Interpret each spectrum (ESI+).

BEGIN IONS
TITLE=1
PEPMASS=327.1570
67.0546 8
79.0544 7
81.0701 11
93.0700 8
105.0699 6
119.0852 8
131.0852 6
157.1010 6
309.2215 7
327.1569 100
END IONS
Best ion formula, uncertain: C18H24NaO4+. Elutes at 4.8 min.
Assigned peaks: 327.1569 precursor; 157.1010 C12H13+; 119.0852 C9H11+; 105.0699 C8H9+; 93.0700 C7H9+; 81.0701 C6H9+; 79.0544 C6H7+; 67.0546 C5H7+

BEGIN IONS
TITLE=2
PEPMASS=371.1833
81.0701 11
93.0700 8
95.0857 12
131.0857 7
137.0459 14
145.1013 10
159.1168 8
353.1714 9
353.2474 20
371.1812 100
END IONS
Fragments with one fitting formula: 159.1168 C12H15+, 137.0459 C5H5N4O+, 95.0857 C7H11+, 93.0700 C7H9+, 81.0701 C6H9+. No confident formula. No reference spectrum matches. Elutes at 4.8 min.

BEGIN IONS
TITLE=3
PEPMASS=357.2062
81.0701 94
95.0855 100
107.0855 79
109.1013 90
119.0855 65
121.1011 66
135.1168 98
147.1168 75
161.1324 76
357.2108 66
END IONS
The ion is C22H29O4+. A better scan would help confirm this. Elutes at 4.6 min.
Assigned peaks: 161.1324 C12H17+; 119.0855 C9H11+; 109.1013 C8H13+; 107.0855 C8H11+; 95.0855 C7H11+; 81.0701 C6H9+

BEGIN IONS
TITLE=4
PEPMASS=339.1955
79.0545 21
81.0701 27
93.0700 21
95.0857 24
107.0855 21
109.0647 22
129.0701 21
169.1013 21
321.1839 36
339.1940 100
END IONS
The ion is C22H27O3+. Elutes at 4.8 min.
Assigned peaks: 339.1940 precursor; 169.1013 C13H13+; 129.0701 C10H9+; 109.0647 C7H9O+; 107.0855 C8H11+; 95.0857 C7H11+; 93.0700 C7H9+; 81.0701 C6H9+; 79.0545 C6H7+

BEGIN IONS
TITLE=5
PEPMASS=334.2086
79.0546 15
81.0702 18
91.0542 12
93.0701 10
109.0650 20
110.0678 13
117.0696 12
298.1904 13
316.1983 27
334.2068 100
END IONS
Neutral losses: H2O to 316.1983. Fragments with one fitting formula: 117.0696 C9H9+, 109.0650 C7H9O+, 93.0701 C7H9+, 91.0542 C7H7+, 81.0702 C6H9+, 79.0546 C6H7+. Possible markers: 91.0542 (benzyl or tropylium). No confident formula. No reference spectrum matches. Elutes at 4.8 min.

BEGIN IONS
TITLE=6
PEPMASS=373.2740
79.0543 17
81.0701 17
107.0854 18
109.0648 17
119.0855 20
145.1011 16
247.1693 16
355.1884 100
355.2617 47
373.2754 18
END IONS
The ion is C24H37O3+. Elutes at 4.6 min.
Assigned peaks: 373.2754 precursor; 247.1693 C16H23O2+; 119.0855 C9H11+; 109.0648 C7H9O+; 107.0854 C8H11+; 81.0701 C6H9+; 79.0543 C6H7+

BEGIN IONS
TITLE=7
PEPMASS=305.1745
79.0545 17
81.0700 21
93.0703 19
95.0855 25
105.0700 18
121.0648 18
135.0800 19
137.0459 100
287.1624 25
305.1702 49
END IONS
Best ion formula, uncertain: C18H25O4+. Elutes at 4.6 min.
Assigned peaks: 135.0800 C9H11O+; 121.0648 C8H9O+; 105.0700 C8H9+; 95.0855 C7H11+; 93.0703 C7H9+; 81.0700 C6H9+; 79.0545 C6H7+

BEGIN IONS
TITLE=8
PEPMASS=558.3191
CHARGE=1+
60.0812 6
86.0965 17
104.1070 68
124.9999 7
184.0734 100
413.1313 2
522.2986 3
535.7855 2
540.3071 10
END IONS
Tentatively the lipid LPC 20:5;O (C28H48NO8P, [M+H]+). Elutes at 4.8 min.
Assigned peaks: 540.3071 C28H47NO7P+ loss of H2O; 184.0734 C5H15NO4P+; 124.9999 C2H6O4P+; 104.1070 C5H14NO+; 86.0965 C5H12N+; 60.0812 C3H10N+

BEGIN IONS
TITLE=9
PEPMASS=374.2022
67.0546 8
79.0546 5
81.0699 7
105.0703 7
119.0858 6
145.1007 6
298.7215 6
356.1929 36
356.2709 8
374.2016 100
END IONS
Best ion formula, uncertain: C20H30NaO5+. What was isolated is the M+1 isotope of that ion. Elutes at 4.5 min.

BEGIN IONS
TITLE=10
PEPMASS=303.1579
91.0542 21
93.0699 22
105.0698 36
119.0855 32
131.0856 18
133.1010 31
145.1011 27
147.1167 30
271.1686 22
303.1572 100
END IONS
Best ion formula, uncertain: C16H24NaO4+. Elutes at 4.6 min.
Assigned peaks: 303.1572 precursor; 119.0855 C9H11+; 105.0698 C8H9+; 93.0699 C7H9+; 91.0542 C7H7+

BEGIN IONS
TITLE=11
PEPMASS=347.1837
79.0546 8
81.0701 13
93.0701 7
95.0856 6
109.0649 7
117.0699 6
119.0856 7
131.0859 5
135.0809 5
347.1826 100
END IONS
Best ion formula, uncertain: C18H28NaO5+. Another ion of the same compound would help confirm this. Elutes at 4.8 min.
Assigned peaks: 347.1826 precursor; 135.0809 C9H11O+; 119.0856 C9H11+; 117.0699 C9H9+; 109.0649 C7H9O+; 95.0856 C7H11+; 93.0701 C7H9+; 81.0701 C6H9+; 79.0546 C6H7+

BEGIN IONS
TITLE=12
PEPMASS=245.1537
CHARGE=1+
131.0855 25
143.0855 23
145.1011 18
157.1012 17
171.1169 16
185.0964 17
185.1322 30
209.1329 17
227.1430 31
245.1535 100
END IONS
Neutral losses: H2O to 227.1430, 2 H2O to 209.1329, C2H4O2 to 185.1322. Fragments with one fitting formula: 171.1169 C13H15+, 157.1012 C12H13+, 143.0855 C11H11+. No confident formula. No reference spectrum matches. Elutes at 4.6 min.

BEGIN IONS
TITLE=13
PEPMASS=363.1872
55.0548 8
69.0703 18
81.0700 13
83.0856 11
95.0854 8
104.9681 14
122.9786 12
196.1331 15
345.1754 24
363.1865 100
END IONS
Fragments with one fitting formula: 95.0854 C7H11+, 83.0856 C6H11+, 81.0700 C6H9+, 69.0703 C5H9+. No confident formula. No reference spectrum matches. Elutes at 4.8 min.

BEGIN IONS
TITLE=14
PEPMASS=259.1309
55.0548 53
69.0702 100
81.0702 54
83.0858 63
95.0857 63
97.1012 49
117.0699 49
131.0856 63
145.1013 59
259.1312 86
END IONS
Best ion formula, uncertain: C14H20NaO3+. Another ion of the same compound would help confirm this. Elutes at 4.8 min.
Assigned peaks: 259.1312 precursor; 117.0699 C9H9+; 97.1012 C7H13+; 95.0857 C7H11+; 83.0858 C6H11+; 81.0702 C6H9+; 69.0702 C5H9+; 55.0548 C4H7+

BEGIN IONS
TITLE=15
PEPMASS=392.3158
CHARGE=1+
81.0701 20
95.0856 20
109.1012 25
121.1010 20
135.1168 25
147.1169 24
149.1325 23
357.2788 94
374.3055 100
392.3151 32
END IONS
Tentatively CC(CCC(=O)O)C1CCC2C3C(O)CC4CC(N)CCC4(C)C3CCC12C or a related isomer (C24H41NO3, [M+H]+). Class: Steroids and steroid derivatives. Elutes at 4.6 min.
Assigned peaks: 392.3151 precursor; 374.3055 C24H40NO2+ loss of H2O; 357.2788 C24H37O2+ loss of H2O + NH3; 149.1325 C11H17+; 109.1012 C8H13+; 95.0856 C7H11+; 81.0701 C6H9+
Chance of each structure for C24H41NO3 [M+H]+: CC(CCC(=O)O)C1CCC2C3C(O)CC4CC(N)CCC4(C)C3CCC12C 0.12; CC(CCC(=O)O)C1CCC2C3CCC4CC(N)CCC4(C)C3CC(O)C12C 0.08; not listed 0.80

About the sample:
Source given for the study: environmental samples
Acquired on: Q Exactive
Preparation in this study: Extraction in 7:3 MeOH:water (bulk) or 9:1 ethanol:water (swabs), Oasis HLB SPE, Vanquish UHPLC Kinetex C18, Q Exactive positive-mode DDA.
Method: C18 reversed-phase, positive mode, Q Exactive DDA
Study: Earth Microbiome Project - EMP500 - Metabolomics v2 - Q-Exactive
